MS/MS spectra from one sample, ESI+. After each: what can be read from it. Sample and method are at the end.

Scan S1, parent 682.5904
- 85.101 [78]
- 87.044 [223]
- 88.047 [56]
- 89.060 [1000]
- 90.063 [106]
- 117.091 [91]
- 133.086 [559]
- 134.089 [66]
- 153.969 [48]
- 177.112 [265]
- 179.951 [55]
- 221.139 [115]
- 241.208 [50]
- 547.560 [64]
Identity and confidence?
Ion formula probably C41H78NO6+. The spectrum may be mixed. Retention 347 s. Collision energy 35.

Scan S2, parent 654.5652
- 87.044 [432] "C4H7O2+"
- 89.060 [774]
- 95.086 [468] "C7H11+"
- 101.103 [298]
- 261.222 [448] "C18H29O+"
- 311.295 [480] "C20H39O2+"
- 313.274 [1000] "C19H37O3+"
- 335.258 [395] "C21H35O3+"
- 339.290 [569] "C21H39O3+"
- 493.508 [411]
- 573.489 [903] "C37H65O4+ loss of C2H11NO2"
- 601.512 [562]
Annotation?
C39H76NO6+; most likely C39H72O6 as [M+NH4]+. No structure assigned. This scan alone may not settle the call. Estimated probability 0.77. Retention 347 s. Collision energy 35.

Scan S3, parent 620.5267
- 89.060 [1000]
- 89.107 [413]
- 104.107 [350] "C5H14NO+"
- 121.065 [349] "C8H9O+"
- 133.086 [860]
- 165.091 [392] "C10H13O2+"
- 227.201 [418] "C14H27O2+"
- 233.190 [299] "C16H25O+"
- 249.796 [246]
- 259.205 [308] "C18H27O+"
- 277.217 [525] "C18H29O2+"
- 361.724 [256]
- 603.414 [469]
What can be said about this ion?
Ion formula probably C38H70NO5+. Another ion of the same compound would help confirm this. Estimated probability 0.70. The spectrum may be mixed. Retention 347 s. Collision energy 35.

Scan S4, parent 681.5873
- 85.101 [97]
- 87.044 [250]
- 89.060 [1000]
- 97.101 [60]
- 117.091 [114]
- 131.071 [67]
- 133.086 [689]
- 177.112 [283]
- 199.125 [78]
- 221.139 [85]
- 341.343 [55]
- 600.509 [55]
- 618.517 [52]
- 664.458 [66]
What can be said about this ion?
Ion formula probably C41H78NO6+. The spectrum may be mixed. Retention 347 s. Collision energy 35.

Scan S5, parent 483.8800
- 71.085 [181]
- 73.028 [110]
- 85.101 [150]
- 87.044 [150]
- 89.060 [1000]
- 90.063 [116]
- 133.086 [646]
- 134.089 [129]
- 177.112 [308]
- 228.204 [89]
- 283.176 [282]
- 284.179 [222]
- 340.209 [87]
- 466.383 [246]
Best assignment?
Fragments with one fitting formula: 89.060 C4H9O2+, 87.044 C4H7O2+, 85.101 C6H13+, 73.028 C3H5O2+, 71.085 C5H11+. Commonly read as 89.060 (polyethylene glycol unit), though other structures fit. The spectrum may be mixed. Retention 348 s. Collision energy 35.

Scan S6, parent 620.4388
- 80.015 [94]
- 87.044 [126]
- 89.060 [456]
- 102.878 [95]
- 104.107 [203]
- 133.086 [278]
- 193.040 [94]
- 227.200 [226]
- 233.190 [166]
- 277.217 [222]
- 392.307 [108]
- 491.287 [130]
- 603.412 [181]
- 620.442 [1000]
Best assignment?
Neutral losses: NH3 to 603.412. Fragments with one fitting formula: 104.107 C5H14NO+, 89.060 C4H9O2+, 87.044 C4H7O2+. Commonly read as 104.107 (choline), 89.060 (polyethylene glycol unit), though other structures fit. Retention 348 s. Collision energy 35.

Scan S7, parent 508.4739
- 71.086 [42] "C5H11+"
- 82.065 [25]
- 87.044 [27]
- 89.060 [85]
- 133.086 [31]
- 150.042 [22]
- 168.107 [23]
- 250.254 [90] "C17H32N+"
- 262.253 [1000] "C18H32N+"
- 280.264 [99] "C18H34NO+"
- 472.452 [48] "C32H58NO+ loss of 2 H2O"
- 490.463 [208] "C32H60NO2+ loss of H2O"
What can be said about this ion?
Tentatively the lipid Cer 32:2;O2 (C32H61NO3, [M+H]+). Estimated probability 0.66. Retention 348 s. Collision energy 35.

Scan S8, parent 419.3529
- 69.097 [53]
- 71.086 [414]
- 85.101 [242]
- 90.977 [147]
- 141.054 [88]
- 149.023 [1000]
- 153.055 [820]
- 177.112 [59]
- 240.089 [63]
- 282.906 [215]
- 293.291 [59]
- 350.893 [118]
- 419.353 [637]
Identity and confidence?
Fragments with one fitting formula: 153.055 C8H9O3+, 141.054 C7H9O3+, 85.101 C6H13+, 71.086 C5H11+. The spectrum may be mixed. Retention 348 s. Collision energy 35.

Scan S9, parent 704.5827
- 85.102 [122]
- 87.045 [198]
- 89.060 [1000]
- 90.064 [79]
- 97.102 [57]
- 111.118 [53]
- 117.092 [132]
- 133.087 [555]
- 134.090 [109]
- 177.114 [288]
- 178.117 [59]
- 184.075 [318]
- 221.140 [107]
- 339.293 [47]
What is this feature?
Fragments with one fitting formula: 97.102 C7H13+, 89.060 C4H9O2+, 87.045 C4H7O2+, 85.102 C6H13+. Commonly read as 89.060 (polyethylene glycol unit), though other structures fit. The spectrum may be mixed. Retention 348 s. Collision energy 35.

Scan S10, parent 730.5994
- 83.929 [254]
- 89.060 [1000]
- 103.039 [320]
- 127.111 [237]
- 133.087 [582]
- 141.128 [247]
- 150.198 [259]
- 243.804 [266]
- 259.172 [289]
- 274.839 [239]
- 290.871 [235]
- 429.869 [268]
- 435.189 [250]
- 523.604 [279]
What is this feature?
Fragments with one fitting formula: 141.128 C9H17O+, 103.039 C4H7O3+, 89.060 C4H9O2+. Commonly read as 89.060 (polyethylene glycol unit), though other structures fit. The spectrum may be mixed. Retention 349 s. Collision energy 35.

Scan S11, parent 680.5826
- 89.060 [435]
- 133.086 [272]
- 243.211 [259] "C18H27+"
- 261.222 [531] "C18H29O+"
- 335.258 [592] "C21H35O3+"
- 339.290 [997] "C21H39O3+"
- 383.143 [421]
- 439.204 [717]
- 495.267 [969]
- 551.330 [478]
- 599.504 [1000] "C39H67O4+ loss of C2H11NO2"
- 607.393 [587]
- 617.512 [560] "C39H69O5+ loss of C2H9NO"
- 663.454 [740]
Annotation?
C41H78NO6+; most likely C41H74O6 as [M+NH4]+. No structure assigned. Estimated probability 0.79. Retention 349 s. Collision energy 35.

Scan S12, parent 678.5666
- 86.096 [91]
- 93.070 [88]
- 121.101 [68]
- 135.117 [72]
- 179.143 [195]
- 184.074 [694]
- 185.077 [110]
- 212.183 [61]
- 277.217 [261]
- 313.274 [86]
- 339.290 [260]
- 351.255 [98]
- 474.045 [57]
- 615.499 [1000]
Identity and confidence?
Fragments with one fitting formula: 135.117 C10H15+, 121.101 C9H13+, 93.070 C7H9+, 86.096 C5H12N+. Retention 349 s. Collision energy 35.

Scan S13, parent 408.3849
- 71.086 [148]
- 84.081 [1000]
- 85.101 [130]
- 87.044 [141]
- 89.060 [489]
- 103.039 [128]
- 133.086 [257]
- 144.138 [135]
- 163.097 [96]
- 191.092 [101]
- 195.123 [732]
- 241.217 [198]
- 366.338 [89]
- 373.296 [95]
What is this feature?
Fragments with one fitting formula: 163.097 C7H15O4+, 144.138 C8H18NO+, 103.039 C4H7O3+, 89.060 C4H9O2+, 87.044 C4H7O2+, 85.101 C6H13+, 84.081 C5H10N+, 71.086 C5H11+. Commonly read as 89.060 (polyethylene glycol unit), 84.081 (lysine or pipecolate immonium), though other structures fit. The spectrum may be mixed. Retention 349 s. Collision energy 35.

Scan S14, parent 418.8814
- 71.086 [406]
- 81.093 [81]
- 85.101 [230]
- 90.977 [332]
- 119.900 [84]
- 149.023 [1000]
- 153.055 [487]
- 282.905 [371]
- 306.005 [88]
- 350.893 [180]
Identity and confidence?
Fragments with one fitting formula: 153.055 C8H9O3+, 85.101 C6H13+, 71.086 C5H11+. Retention 349 s. Collision energy 35.

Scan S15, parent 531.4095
- 71.086 [156] "C5H11+"
- 73.028 [186] "C3H5O2+"
- 77.006 [175] "C2H5OS+"
- 105.000 [1000] "C3H5O2S+"
- 138.122 [141]
- 139.125 [144]
- 141.866 [138]
- 252.014 [146]
- 285.344 [157]
- 305.056 [165]
- 345.211 [202] "C18H33O4S+"
What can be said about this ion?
C30H59O5S+; most likely C30H58O5S as [M+H]+. No structure assigned. Class: Carboxylic acids and derivatives. Estimated probability 0.72. Retention 351 s. Collision energy 35.
Structure candidates for C30H58O5S [M+H]+, most likely first: Didodecyl 3,3'-sulphinylbispropionate, CCCCCCCCCCCCOC(=O)CC[S+]([O-])CCC(=O)OCCCCCCCCCCCC, p=0.30 | not listed, p=0.70

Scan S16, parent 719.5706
- 86.097 [114] "C5H12N+"
- 89.060 [58]
- 94.874 [25]
- 125.001 [103] "C2H6O4P+"
- 133.087 [46]
- 137.116 [25]
- 184.075 [1000] "C12H10NO+"
- 312.930 [25]
- 374.145 [25]
- 420.870 [25]
- 660.505 [33]
- 719.577 [79] "C39H80N2O7P+ (precursor)"
Best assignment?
C39H80N2O7P+; most likely C39H79N2O7P as [M+H]+. No structure assigned. This scan alone may not settle the call. Estimated probability 0.78. Retention 351 s. Collision energy 35.

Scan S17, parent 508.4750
- 85.101 [97] "C6H13+"
- 89.060 [217]
- 133.086 [235]
- 198.827 [83]
- 201.778 [88]
- 236.238 [87] "C16H30N+"
- 243.814 [99]
- 250.253 [91] "C17H32N+"
- 262.253 [1000] "C18H32N+"
- 279.185 [99]
- 417.359 [87]
- 433.330 [90]
- 490.463 [158] "C32H60NO2+ loss of H2O"
- 491.431 [129]
Annotation?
Tentatively the lipid Cer 32:2;O2 (C32H61NO3, [M+H]+). Estimated probability 0.69. The spectrum may be mixed. Retention 351 s. Collision energy 35.

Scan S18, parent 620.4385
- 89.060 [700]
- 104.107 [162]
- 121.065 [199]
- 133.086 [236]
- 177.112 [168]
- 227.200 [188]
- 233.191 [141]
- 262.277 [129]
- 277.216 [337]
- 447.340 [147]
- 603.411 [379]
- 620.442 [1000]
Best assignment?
Neutral losses: NH3 to 603.411. Fragments with one fitting formula: 121.065 C8H9O+, 104.107 C5H14NO+, 89.060 C4H9O2+. Commonly read as 104.107 (choline), 89.060 (polyethylene glycol unit), though other structures fit. Retention 351 s. Collision energy 35.

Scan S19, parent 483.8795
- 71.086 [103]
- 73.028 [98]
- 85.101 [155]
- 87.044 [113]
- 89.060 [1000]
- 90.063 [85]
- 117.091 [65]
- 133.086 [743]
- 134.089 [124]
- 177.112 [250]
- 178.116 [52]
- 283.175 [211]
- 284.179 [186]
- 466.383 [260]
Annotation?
Fragments with one fitting formula: 117.091 C6H13O2+, 89.060 C4H9O2+, 87.044 C4H7O2+, 85.101 C6H13+, 73.028 C3H5O2+, 71.086 C5H11+. Commonly read as 89.060 (polyethylene glycol unit), though other structures fit. The spectrum may be mixed. Retention 351 s. Collision energy 35.

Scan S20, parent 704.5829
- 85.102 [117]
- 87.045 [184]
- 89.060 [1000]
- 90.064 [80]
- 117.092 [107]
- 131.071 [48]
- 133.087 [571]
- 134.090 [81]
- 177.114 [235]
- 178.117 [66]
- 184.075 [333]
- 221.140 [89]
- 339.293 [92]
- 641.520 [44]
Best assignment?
Fragments with one fitting formula: 89.060 C4H9O2+, 87.045 C4H7O2+, 85.102 C6H13+. Commonly read as 89.060 (polyethylene glycol unit), though other structures fit. The spectrum may be mixed. Retention 352 s. Collision energy 35.

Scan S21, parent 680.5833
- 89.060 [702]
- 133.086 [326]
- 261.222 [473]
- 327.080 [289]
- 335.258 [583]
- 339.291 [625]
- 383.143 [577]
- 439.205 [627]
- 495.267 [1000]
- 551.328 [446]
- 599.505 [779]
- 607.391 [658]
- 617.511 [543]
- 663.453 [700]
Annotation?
Ion formula probably C41H78NO6+. Retention 352 s. Collision energy 35.

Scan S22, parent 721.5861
- 86.097 [92] "C5H12N+"
- 125.001 [56]
- 184.075 [1000] "C12H10NO+"
- 185.079 [23]
- 284.856 [23]
- 339.651 [27]
- 381.781 [20]
- 421.941 [21]
- 685.063 [21]
- 721.593 [46] "C39H82N2O7P+ (precursor)"
Annotation?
C39H82N2O7P+; most likely C39H81N2O7P as [M+H]+. No structure assigned. Estimated probability 0.72. Retention 352 s. Collision energy 35.

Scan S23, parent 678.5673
- 82.974 [46]
- 116.943 [54]
- 182.200 [60]
- 184.073 [127] "C9H12O4+•"
- 277.216 [277] "C18H29O2+"
- 339.290 [310] "C21H39O3+"
- 351.253 [85] "C21H35O4+"
- 494.350 [57]
- 524.537 [63]
- 615.499 [1000] "C39H67O5+ loss of C2H9NO"
Which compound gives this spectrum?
Ion formula probably C41H76NO6+. Retention 352 s. Collision energy 35.

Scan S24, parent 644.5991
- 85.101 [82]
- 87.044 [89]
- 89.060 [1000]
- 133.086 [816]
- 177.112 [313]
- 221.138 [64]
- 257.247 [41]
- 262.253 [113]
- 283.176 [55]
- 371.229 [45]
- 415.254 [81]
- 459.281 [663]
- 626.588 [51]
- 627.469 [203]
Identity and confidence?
Fragments with one fitting formula: 89.060 C4H9O2+, 87.044 C4H7O2+, 85.101 C6H13+. Commonly read as 89.060 (polyethylene glycol unit), though other structures fit. Retention 353 s. Collision energy 35.

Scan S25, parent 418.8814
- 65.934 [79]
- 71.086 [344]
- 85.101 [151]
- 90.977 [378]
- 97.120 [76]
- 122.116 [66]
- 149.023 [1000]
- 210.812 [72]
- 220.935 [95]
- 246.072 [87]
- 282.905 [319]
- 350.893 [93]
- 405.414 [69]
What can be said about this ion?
Fragments with one fitting formula: 85.101 C6H13+, 71.086 C5H11+. The spectrum may be mixed. Retention 353 s. Collision energy 35.

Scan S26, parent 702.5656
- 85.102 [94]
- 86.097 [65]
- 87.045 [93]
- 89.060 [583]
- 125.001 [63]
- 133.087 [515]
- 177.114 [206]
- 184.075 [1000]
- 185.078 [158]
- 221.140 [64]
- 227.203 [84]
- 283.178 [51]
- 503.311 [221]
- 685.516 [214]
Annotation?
Fragments with one fitting formula: 89.060 C4H9O2+, 87.045 C4H7O2+, 86.097 C5H12N+, 85.102 C6H13+. Commonly read as 89.060 (polyethylene glycol unit), though other structures fit. The spectrum may be mixed. Retention 353 s. Collision energy 35.

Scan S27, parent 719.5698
- 86.097 [104] "C5H12N+"
- 89.060 [50]
- 99.973 [28]
- 125.001 [75] "C2H6O4P+"
- 133.087 [44]
- 184.075 [1000] "C12H10NO+"
- 363.136 [35]
- 419.907 [32]
- 538.883 [39]
- 611.799 [35]
- 660.502 [41]
- 719.576 [101] "C39H80N2O7P+ (precursor)"
Which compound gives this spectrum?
C39H80N2O7P+; most likely C39H79N2O7P as [M+H]+. No structure assigned. This scan alone may not settle the call. Estimated probability 0.78. Retention 354 s. Collision energy 35.

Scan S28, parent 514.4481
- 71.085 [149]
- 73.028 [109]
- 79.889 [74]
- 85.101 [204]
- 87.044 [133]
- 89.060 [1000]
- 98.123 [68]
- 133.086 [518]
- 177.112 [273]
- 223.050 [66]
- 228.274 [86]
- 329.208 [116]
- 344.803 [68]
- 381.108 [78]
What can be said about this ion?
Fragments with one fitting formula: 89.060 C4H9O2+, 87.044 C4H7O2+, 85.101 C6H13+, 73.028 C3H5O2+, 71.085 C5H11+. Commonly read as 89.060 (polyethylene glycol unit), though other structures fit. The spectrum may be mixed. Retention 354 s. Collision energy 35.

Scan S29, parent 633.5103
- 93.070 [128] "C7H9+"
- 102.945 [144]
- 151.112 [157] "C10H15O+"
- 223.116 [125]
- 277.216 [370] "C18H29O2+"
- 316.319 [157]
- 331.234 [124]
- 339.290 [412] "C21H39O3+"
- 351.254 [258] "C21H35O4+"
- 388.209 [135]
- 451.866 [165]
- 468.375 [146]
- 615.498 [1000] "C39H67O5+ loss of H2O"
- 633.508 [355] "C39H69O6+ (precursor)"
Annotation?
Ion formula probably C39H69O6+. Retention 354 s. Collision energy 35.

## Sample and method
Sample origin: Homo sapiens
MS platform: Obitrap ID-X Tribrid
Sample metadata: material: tibial bone; method: reversed-phase C18, positive ESI, lipidomics; decomposition stage: Fresh; clinical group: deceased body donor; time: 2-10 days (fresh, pre-placement)
Title: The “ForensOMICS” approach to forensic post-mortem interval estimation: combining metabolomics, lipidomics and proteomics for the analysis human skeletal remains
